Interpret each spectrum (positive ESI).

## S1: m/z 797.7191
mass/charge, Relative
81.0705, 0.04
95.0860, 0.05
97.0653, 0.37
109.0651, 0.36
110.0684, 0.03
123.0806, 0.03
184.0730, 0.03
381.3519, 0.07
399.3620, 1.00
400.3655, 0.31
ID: Possibly a dimer of the ion at 399.3620. Fragments with one fitting formula: 109.0651 C7H9O+, 97.0653 C6H9O+. It comes off at 7.2 min.

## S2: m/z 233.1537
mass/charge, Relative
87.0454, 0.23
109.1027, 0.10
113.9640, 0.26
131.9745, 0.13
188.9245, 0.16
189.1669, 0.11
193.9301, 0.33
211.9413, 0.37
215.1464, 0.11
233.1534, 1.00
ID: Ion formula probably C15H21O2+. It comes off at 8.0 min.

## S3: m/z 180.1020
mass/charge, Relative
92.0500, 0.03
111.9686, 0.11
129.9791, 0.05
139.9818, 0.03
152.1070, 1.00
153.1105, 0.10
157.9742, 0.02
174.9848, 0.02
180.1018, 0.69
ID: Ion formula probably C10H14NO2+. This spectrum alone may not be enough to confirm it. Estimated probability 0.60. It comes off at 8.7 min.
Chance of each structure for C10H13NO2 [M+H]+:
fusaric acid, CCCCc1ccc(C(=O)O)nc1, p=52%
not listed, p=48%

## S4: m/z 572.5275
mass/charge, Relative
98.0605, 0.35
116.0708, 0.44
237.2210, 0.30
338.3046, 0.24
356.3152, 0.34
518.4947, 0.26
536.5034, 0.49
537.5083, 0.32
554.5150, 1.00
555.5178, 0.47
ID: Fragments with one fitting formula: 116.0708 C5H10NO2+, 98.0605 C5H8NO+. It comes off at 7.7 min.

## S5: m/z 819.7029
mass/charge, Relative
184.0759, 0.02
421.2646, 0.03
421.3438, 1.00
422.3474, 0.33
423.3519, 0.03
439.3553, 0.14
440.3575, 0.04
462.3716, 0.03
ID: Ion formula probably C56H92NaO2+. This ion alone may not settle the call. Estimated probability 0.54. It comes off at 7.3 min.

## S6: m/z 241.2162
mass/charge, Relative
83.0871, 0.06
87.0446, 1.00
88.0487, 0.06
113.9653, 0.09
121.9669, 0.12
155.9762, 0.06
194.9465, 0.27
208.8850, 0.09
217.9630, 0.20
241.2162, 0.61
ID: Ion formula probably C15H29O2+. Estimated probability 0.73. It comes off at 8.1 min.

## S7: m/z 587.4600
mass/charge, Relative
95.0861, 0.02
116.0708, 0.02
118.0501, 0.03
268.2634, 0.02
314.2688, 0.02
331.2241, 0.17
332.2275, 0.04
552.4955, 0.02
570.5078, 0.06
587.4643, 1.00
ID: Fragments with one fitting formula: 118.0501 C4H8NO3+, 116.0708 C5H10NO2+, 95.0861 C7H11+. It comes off at 7.7 min.

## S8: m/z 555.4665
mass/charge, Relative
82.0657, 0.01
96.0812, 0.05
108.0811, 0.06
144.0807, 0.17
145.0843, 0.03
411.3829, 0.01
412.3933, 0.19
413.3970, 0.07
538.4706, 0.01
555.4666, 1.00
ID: Fragments with one fitting formula: 144.0807 C10H10N+, 108.0811 C7H10N+, 96.0812 C6H10N+. It comes off at 7.6 min.

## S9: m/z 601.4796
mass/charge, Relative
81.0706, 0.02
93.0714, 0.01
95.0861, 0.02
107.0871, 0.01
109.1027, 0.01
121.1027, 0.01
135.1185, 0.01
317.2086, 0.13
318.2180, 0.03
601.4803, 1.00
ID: Fragments with one fitting formula: 95.0861 C7H11+, 81.0706 C6H9+. It comes off at 7.5 min.

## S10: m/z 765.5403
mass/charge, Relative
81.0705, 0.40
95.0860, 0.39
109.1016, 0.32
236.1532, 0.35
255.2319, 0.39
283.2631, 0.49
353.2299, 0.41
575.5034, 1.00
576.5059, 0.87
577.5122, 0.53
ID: Fragments with one fitting formula: 109.1016 C8H13+, 95.0860 C7H11+, 81.0705 C6H9+. It comes off at 7.5 min.

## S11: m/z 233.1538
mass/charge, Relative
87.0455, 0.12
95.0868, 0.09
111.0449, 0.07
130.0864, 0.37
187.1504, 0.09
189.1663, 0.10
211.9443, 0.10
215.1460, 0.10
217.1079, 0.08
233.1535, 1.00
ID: Likely formula C15H20O2 ([M+H]+, ion C15H21O2+). It comes off at 8.8 min.

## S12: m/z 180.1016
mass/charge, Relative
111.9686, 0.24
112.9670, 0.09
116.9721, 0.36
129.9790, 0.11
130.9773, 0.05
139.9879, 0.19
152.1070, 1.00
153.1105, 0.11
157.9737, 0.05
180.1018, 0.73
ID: Composition C10H14NO2+; not identified further. This scan alone may not settle the call. It comes off at 7.8 min.

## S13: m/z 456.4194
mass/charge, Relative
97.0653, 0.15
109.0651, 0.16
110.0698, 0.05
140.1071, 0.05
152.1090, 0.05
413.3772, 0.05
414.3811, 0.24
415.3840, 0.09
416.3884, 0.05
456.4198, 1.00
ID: Ion formula probably C31H54NO+. It comes off at 7.6 min.

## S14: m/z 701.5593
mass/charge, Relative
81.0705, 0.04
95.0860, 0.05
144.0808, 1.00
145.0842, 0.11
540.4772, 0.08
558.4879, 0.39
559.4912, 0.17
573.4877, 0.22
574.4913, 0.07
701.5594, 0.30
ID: Tentative formulas, best first: C39H78N2O6P+ 0.64. The first would be C39H77N2O6P as [M+H]+. Fragments with one fitting formula: 144.0808 C10H10N+, 95.0860 C7H11+. It comes off at 7.4 min.

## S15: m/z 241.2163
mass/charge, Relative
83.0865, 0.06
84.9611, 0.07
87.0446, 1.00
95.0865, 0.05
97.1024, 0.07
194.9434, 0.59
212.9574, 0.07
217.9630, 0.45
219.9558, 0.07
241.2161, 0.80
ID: Likely formula C15H28O2 ([M+H]+, ion C15H29O2+). It comes off at 8.7 min.

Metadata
Species: Zea mays
Acquired on: Q-Exactive
Method: Q-Exactive LC-MS/MS
Health: infected
Title: 3D-Maize I
